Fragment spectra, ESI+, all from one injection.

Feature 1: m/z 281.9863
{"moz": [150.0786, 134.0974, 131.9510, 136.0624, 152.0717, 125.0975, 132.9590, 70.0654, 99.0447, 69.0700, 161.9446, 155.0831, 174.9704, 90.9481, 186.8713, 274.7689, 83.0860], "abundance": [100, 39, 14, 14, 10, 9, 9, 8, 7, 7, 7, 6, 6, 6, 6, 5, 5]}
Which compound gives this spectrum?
Fragments with one fitting formula: 70.0654 C4H8N+, 69.0700 C5H9+. Retention 1.2 min.

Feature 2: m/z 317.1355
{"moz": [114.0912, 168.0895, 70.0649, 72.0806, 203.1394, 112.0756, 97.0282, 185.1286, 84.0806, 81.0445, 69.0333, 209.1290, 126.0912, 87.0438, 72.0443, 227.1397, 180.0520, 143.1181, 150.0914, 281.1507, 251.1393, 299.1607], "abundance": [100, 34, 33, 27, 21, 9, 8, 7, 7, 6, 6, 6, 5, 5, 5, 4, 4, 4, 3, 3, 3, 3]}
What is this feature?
Fragments with one fitting formula: 112.0756 C6H10NO+, 87.0438 C4H7O2+, 84.0806 C5H10N+, 81.0445 C4H5N2+, 72.0806 C4H10N+, 70.0649 C4H8N+. Commonly read as 70.0649 (proline immonium), though other structures fit. Formula candidates: C13H21N2O7+ 0.44. Retention 1.1 min.

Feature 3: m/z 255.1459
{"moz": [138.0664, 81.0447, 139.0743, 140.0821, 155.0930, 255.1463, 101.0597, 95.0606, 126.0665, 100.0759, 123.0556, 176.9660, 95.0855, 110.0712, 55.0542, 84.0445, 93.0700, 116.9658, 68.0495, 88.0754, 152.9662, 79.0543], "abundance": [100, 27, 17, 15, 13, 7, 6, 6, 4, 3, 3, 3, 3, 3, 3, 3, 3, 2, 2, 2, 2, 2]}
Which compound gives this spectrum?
Best ion formula, uncertain: C11H19N4O3+. (p = 0.77). Retention 1.0 min.
Peaks:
81.0447 = C4H5N2+ loss of C7H14N2O3
95.0606 = C5H7N2+ loss of C6H12N2O3
101.0597 = C5H9O2+ loss of C6H10N4O
138.0664 = C6H8N3O+ loss of C5H11NO2
139.0743 = C6H9N3O+•
140.0821 = C6H10N3O+ loss of C5H9NO2
155.0930 = C6H11N4O+ loss of C5H8O2
255.1463 = precursor

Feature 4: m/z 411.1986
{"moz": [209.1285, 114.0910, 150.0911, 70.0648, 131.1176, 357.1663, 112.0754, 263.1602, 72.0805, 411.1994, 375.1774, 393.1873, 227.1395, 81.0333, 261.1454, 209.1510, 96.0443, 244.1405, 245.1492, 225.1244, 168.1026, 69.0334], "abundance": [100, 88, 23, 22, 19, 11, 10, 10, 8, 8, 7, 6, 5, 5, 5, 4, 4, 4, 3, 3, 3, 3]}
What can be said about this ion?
Mass differences fit 3 H2O to 357.1663. Formula candidates: C16H31N2O10+ 0.70. The first would be C16H30N2O10 as [M+H]+. Under C16H31N2O10+: main product ions: 393.1873 C16H29N2O9+, 375.1774 C16H27N2O8+, 357.1663 C16H25N2O7+, 263.1602 C11H23N2O5+, 261.1454 C11H21N2O5+, 227.1395 C11H19N2O3+, 209.1285 C11H17N2O2+, 150.0911 C9H12NO+, 131.1176 C6H15N2O+, 114.0910 C6H12NO+, 112.0754 C6H10NO+, 96.0443 C5H6NO+, 81.0333 C5H5O+, 72.0805 C4H10N+, 70.0648 C4H8N+. Retention 1.0 min.

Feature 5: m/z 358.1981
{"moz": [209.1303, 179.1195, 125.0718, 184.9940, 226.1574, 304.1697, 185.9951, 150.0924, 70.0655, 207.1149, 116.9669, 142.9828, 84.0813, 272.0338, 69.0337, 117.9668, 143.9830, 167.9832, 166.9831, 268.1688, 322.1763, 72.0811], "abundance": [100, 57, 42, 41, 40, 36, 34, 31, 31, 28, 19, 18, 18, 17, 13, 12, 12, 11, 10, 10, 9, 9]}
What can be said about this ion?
Fragments with one fitting formula: 84.0813 C5H10N+, 72.0811 C4H10N+, 70.0655 C4H8N+, 69.0337 C4H5O+. Commonly read as 84.0813 (lysine or pipecolate immonium), 70.0655 (proline immonium), though other structures fit. Retention 1.3 min.

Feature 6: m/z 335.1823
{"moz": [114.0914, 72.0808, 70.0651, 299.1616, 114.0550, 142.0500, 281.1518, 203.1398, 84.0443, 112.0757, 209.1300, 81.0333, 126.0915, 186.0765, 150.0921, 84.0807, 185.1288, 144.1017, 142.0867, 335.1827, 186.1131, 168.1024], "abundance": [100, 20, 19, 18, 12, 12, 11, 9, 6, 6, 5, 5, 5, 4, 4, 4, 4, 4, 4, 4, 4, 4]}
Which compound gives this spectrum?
Best ion formula, uncertain: C14H27N2O7+. Another ion of the same compound would help confirm this. (p = 0.74). Retention 1.1 min.
Peaks:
70.0651 = C4H8N+
72.0808 = C4H10N+
81.0333 = C5H5O+
84.0443 = C4H6NO+
84.0807 = C5H10N+
112.0757 = C6H10NO+
114.0550 = C5H8NO2+
114.0914 = C6H12NO+
126.0915 = C7H12NO+
142.0500 = C6H8NO3+ loss of C8H19NO4
150.0921 = C9H12NO+ loss of C5H15NO6
185.1288 = C9H17N2O2+ loss of C5H10O5
186.0765 = C8H12NO4+ loss of C6H15NO3
203.1398 = C9H19N2O3+ loss of C5H8O4
299.1616 = C14H23N2O5+ loss of 2 H2O
335.1827 = precursor

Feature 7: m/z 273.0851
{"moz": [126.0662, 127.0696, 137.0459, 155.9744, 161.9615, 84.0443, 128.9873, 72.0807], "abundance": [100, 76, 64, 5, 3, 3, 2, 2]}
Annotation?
Best ion formula, uncertain: C12H14N2NaO4+. Another ion of the same compound would help confirm this. Retention 1.1 min.

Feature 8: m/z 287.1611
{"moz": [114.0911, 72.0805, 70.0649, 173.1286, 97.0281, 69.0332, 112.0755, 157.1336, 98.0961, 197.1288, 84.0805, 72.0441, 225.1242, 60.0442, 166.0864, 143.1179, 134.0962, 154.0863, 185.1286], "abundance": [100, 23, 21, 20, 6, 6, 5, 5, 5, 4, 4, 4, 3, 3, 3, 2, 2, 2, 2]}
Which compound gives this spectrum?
Formula candidates: C13H23N2O5+ 0.75. The first would be C13H22N2O5 as [M+H]+. Under C13H23N2O5+: fragment formulas: 197.1288 C10H17N2O2+, 173.1286 C8H17N2O2+, 157.1336 C8H17N2O+, 114.0911 C6H12NO+, 112.0755 C6H10NO+, 98.0961 C6H12N+, 97.0281 C5H5O2+, 84.0805 C5H10N+, 72.0805 C4H10N+, 70.0649 C4H8N+, 69.0332 C4H5O+. Retention 1.1 min.

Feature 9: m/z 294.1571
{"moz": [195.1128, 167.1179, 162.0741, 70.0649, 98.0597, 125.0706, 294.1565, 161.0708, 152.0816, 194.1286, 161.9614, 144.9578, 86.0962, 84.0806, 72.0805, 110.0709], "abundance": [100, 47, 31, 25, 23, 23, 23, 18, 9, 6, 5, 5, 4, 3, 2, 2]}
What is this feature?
Formula candidates: C13H20N5O3+ 0.66. The first would be C13H19N5O3 as [M+H]+. Under C13H20N5O3+: fragment formulas: 195.1128 C10H15N2O2+, 194.1286 C10H16N3O+, 167.1179 C9H15N2O+, 161.0708 C9H9N2O+, 152.0816 C7H10N3O+, 125.0706 C6H9N2O+, 98.0597 C5H8NO+, 86.0962 C5H12N+, 70.0649 C4H8N+. Retention 1.2 min.

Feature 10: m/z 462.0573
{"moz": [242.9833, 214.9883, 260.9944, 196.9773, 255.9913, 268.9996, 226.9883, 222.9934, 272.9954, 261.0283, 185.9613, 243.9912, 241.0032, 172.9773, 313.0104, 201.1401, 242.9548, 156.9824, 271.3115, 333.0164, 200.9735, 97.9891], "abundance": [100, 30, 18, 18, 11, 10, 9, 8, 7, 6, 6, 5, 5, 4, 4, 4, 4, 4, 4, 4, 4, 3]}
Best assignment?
No confident match or formula. Retention 1.0 min.

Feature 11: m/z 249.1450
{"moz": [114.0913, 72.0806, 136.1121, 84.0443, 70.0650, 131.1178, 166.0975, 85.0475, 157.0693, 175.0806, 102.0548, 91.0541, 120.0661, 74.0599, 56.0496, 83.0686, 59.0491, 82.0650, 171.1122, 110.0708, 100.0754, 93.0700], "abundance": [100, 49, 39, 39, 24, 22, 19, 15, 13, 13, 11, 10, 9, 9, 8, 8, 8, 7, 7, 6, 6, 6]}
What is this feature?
Best ion formula, uncertain: C10H21N2O5+. Another ion of the same compound would help confirm this. (p = 0.70). Retention 1.2 min.
Peaks:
56.0496 = C3H6N+ loss of C7H15NO5
59.0491 = C3H7O+ loss of C7H14N2O4
70.0650 = C4H8N+ loss of C6H13NO5
72.0806 = C4H10N+ loss of C6H11NO5
74.0599 = C3H8NO+ loss of C7H13NO4
82.0650 = C5H8N+ loss of C5H13NO5
84.0443 = C4H6NO+ loss of C6H15NO4
91.0541 = C7H7+ loss of C3H14N2O5
93.0700 = C7H9+ loss of C3H12N2O5
100.0754 = C5H10NO+ loss of C5H11NO4
102.0548 = C4H8NO2+ loss of C6H13NO3
114.0913 = C6H12NO+ loss of C4H9NO4
120.0661 = C4H10NO3+ loss of C6H11NO2
131.1178 = C6H15N2O+ loss of C4H6O4
136.1121 = C9H14N+ loss of CH7NO5
171.1122 = C8H15N2O2+ loss of C2H6O3

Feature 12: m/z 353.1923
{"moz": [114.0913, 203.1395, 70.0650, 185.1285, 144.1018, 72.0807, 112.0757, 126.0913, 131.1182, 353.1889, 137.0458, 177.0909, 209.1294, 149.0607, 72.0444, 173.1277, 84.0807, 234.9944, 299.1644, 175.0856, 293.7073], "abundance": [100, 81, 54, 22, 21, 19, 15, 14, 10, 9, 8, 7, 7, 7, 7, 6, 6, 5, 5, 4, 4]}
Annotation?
Best ion formula, uncertain: C13H26N6NaO4+. Another ion of the same compound would help confirm this. (p = 0.66). Retention 1.1 min.
Peaks:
70.0650 = C4H8N+
72.0444 = C3H6NO+
72.0807 = C4H10N+
84.0807 = C5H10N+
112.0757 = C6H10NO+
114.0913 = C6H12NO+
126.0913 = C7H12NO+
131.1182 = C6H15N2O+
137.0458 = C5H5N4O+
144.1018 = C7H14NO2+
149.0607 = C9H9O2+
173.1277 = C8H17N2O2+ loss of C5H9N4NaO2
185.1285 = C9H17N2O2+ loss of C4H9N4NaO2
203.1395 = C9H19N2O3+ loss of C4H7N4NaO
209.1294 = C11H17N2O2+ loss of C2H9N4NaO2
353.1889 = precursor

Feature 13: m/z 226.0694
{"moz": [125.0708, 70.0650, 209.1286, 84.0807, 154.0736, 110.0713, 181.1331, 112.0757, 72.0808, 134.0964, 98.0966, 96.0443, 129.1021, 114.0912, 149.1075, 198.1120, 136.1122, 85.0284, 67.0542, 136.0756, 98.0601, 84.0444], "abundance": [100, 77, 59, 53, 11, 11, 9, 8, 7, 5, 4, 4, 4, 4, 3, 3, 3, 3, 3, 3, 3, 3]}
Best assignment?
Ion formula C8H13NNaO5+; adduct and structure open. Another ion of the same compound would help confirm this. Much of the strong signal is not assigned to this ion. Retention 1.2 min.

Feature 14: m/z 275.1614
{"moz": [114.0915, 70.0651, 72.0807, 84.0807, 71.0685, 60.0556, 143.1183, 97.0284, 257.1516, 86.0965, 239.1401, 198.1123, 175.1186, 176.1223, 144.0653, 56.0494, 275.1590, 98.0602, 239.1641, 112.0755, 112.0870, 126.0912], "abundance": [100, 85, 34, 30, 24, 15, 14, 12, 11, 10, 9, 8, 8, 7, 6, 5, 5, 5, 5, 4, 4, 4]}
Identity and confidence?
Mass differences fit C5H8O4 to 143.1183, C8H13NO5 to 72.0807. Fragments with one fitting formula: 144.0653 C6H10NO3+, 143.1183 C7H15N2O+, 114.0915 C6H12NO+, 97.0284 C5H5O2+, 86.0965 C5H12N+, 84.0807 C5H10N+, 72.0807 C4H10N+, 70.0651 C4H8N+, 56.0494 C3H6N+. Commonly read as 84.0807 (lysine or pipecolate immonium), 70.0651 (proline immonium), though other structures fit. Formula candidates: C12H23N2O5+ 0.33. Retention 1.1 min.

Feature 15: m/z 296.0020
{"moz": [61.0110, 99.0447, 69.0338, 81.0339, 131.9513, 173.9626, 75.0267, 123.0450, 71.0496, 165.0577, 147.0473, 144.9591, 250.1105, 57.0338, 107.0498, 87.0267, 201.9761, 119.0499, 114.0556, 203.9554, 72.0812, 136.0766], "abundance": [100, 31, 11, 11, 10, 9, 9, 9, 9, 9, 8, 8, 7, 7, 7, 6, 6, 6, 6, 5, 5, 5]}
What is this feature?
Fragments with one fitting formula: 81.0339 C5H5O+, 72.0812 C4H10N+, 71.0496 C4H7O+, 69.0338 C4H5O+, 57.0338 C3H5O+. Retention 1.2 min.

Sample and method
Species: Burkholderia
Acquired on: Orbitrap ID-X
Preparation in this study: Culture extracts made by butanol extraction, XAD resin adsorption or methanol pellet extraction; non-targeted LC-MS/MS on an Orbitrap ID-X.
Run details: medium: M20; method: Orbitrap ID-X LC-MS/MS; extract: butanol
Dataset: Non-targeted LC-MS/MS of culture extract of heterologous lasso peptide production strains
